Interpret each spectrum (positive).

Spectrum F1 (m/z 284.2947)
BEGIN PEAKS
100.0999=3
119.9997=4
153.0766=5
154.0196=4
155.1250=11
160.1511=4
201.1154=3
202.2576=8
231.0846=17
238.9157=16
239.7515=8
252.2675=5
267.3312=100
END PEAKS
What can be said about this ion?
Composition C18H38NO+; not identified further. Much of the strong signal is not assigned to this ion. tR 1716 s.

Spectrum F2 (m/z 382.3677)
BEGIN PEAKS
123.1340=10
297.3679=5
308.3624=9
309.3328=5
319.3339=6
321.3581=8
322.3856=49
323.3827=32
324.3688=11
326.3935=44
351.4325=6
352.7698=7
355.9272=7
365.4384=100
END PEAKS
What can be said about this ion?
Ion formula probably C24H48NO2+. A better scan would help confirm this. Much of the strong signal is not assigned to this ion. tR 1717 s.

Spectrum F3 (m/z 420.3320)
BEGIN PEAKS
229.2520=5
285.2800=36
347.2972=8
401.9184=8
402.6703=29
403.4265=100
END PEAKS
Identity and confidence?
Ion formula probably C22H46NO6+. A better scan would help confirm this. Much of the strong signal is not assigned to this ion. tR 1718 s.

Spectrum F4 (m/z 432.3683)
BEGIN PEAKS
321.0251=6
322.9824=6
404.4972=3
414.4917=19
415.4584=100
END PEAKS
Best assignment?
Ion formula probably C24H50NO5+. A better scan would help confirm this. Much of the strong signal is not assigned to this ion. tR 1719 s.

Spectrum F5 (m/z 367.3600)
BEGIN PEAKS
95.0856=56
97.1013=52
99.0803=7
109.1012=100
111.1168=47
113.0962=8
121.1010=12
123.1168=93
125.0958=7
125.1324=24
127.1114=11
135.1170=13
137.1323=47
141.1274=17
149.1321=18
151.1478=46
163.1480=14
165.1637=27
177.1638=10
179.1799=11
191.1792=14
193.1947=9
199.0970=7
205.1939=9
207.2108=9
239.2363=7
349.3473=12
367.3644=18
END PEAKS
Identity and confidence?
Small ions: 165.1637 C12H21+, 163.1480 C12H19+, 151.1478 C11H19+, 149.1321 C11H17+, 137.1323 C10H17+, 135.1170 C10H15+, 125.1324 C9H17+, 123.1168 C9H15+, 121.1010 C9H13+, 111.1168 C8H15+, 109.1012 C8H13+, 97.1013 C7H13+, 95.0856 C7H11+. Formula: undetermined. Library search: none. tR 1723 s.

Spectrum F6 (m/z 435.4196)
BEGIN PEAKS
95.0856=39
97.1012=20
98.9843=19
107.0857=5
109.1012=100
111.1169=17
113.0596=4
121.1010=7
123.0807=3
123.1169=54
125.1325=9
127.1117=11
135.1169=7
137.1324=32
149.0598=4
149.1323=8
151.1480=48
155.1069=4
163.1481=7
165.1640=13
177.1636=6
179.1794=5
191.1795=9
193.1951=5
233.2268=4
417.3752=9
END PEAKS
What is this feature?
Small ions: 165.1640 C12H21+, 163.1481 C12H19+, 151.1480 C11H19+, 149.1323 C11H17+, 137.1324 C10H17+, 135.1169 C10H15+, 125.1325 C9H17+, 123.1169 C9H15+, 121.1010 C9H13+, 111.1169 C8H15+, 109.1012 C8H13+, 97.1012 C7H13+, 95.0856 C7H11+. Tentative formulas, best first: C29H55O2+ (91% of fragment height). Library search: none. tR 1726 s.

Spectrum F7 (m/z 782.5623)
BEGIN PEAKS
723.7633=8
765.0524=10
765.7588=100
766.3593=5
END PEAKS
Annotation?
Ion formula probably C44H81NO8P+. A better scan would help confirm this. Much of the strong signal is not assigned to this ion. tR 1728 s.

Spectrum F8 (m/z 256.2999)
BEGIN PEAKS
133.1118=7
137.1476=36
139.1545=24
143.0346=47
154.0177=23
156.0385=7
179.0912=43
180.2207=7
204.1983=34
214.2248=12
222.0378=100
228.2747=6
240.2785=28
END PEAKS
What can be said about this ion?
Ion formula probably C17H38N+. Much of the strong signal is not assigned to this ion. tR 1733 s.

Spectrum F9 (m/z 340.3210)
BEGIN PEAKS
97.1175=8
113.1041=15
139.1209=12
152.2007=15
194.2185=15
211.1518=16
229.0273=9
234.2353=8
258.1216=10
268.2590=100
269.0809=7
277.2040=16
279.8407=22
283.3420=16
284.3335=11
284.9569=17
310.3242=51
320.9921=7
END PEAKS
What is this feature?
Ion formula probably C21H42NO2+. Much of the strong signal is not assigned to this ion. tR 1734 s.

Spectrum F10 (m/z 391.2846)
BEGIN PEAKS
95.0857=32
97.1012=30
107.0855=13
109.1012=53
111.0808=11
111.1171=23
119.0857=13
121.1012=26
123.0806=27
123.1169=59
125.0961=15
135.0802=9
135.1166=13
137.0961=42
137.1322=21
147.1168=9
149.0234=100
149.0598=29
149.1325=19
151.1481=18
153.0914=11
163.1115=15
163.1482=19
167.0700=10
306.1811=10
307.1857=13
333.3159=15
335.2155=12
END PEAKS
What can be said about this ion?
C24H39O4+; most likely C24H38O4 as [M+H]+. No structure assigned. A better scan would help confirm this. tR 1735 s.
Annotated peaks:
- 95.0857: C7H11+
- 97.1012: C7H13+
- 107.0855: C8H11+
- 109.1012: C8H13+
- 111.0808: C7H11O+
- 111.1171: C8H15+
- 119.0857: C9H11+
- 121.1012: C9H13+
- 123.0806: C8H11O+
- 123.1169: C9H15+
- 125.0961: C8H13O+
- 135.0802: C9H11O+
- 135.1166: C10H15+
- 137.0961: C9H13O+
- 137.1322: C10H17+
- 147.1168: C11H15+
- 149.0234: C8H5O3+
- 149.0598: C9H9O2+
- 149.1325: C11H17+
- 151.1481: C11H19+
- 153.0914: C9H13O2+
- 163.1115: C11H15O+
- 163.1482: C12H19+
- 167.0700: C9H11O3+

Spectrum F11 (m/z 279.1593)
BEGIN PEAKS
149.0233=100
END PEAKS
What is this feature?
Tentatively Dibutyl phthalate, CCCCOC(=O)c1ccccc1C(=O)OCCCC or a related isomer (C16H22O4, [M+H]+). Class: Benzene and substituted derivatives. tR 1737 s.
Chance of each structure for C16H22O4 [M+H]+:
- Dibutyl phthalate, CCCCOC(=O)c1ccccc1C(=O)OCCCC, p=0.52
- Diisobutyl phthalate, CC(C)COC(=O)c1ccccc1C(=O)OCC(C)C, p=0.07
- MEHP, CCCCC(CC)COC(=O)c1ccccc1C(=O)O, p=0.05
- not listed, p=0.36
Annotated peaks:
- 149.0233: C8H5O3+

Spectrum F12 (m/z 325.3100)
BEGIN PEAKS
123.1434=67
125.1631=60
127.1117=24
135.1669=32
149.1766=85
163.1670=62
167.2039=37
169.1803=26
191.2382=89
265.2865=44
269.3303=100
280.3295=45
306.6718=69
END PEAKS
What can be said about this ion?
Composition C21H41O2+; not identified further. A better scan would help confirm this. Much of the strong signal is not assigned to this ion. tR 1740 s.

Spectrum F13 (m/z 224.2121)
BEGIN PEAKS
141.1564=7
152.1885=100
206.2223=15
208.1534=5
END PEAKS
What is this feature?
Composition C13H26N3+; not identified further. A better scan would help confirm this. Much of the strong signal is not assigned to this ion. tR 1750 s.

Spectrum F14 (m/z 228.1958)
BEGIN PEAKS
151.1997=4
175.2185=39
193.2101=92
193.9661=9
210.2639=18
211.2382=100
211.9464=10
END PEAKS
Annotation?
Ion formula probably C13H26NO2+. A better scan would help confirm this. Much of the strong signal is not assigned to this ion. tR 1753 s.

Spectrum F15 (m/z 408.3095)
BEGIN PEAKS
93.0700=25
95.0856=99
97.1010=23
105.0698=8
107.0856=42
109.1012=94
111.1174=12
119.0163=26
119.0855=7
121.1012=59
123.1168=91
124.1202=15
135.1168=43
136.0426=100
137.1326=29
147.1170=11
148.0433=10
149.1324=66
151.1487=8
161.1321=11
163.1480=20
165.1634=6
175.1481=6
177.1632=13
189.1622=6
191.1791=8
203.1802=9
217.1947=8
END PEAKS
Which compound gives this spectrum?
Small ions: 163.1480 C12H19+, 161.1321 C12H17+, 151.1487 C11H19+, 149.1324 C11H17+, 147.1170 C11H15+, 137.1326 C10H17+, 135.1168 C10H15+, 123.1168 C9H15+, 121.1012 C9H13+, 119.0855 C9H11+, 111.1174 C8H15+, 109.1012 C8H13+, 107.0856 C8H11+, 105.0698 C8H9+, 97.1010 C7H13+, 95.0856 C7H11+, 93.0700 C7H9+. Formula: undetermined. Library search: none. tR 1755 s.

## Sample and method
Source: Homo sapiens
Instrument: LTQ Orbitrap Velos
This injection: material: primary human airway epithelial cells; treatment: icMERS-CoV infection; time: 0 h; method: lipidomics LC-MS/MS positive mode, HSS T3 column, LTQ Orbitrap Velos
Dataset: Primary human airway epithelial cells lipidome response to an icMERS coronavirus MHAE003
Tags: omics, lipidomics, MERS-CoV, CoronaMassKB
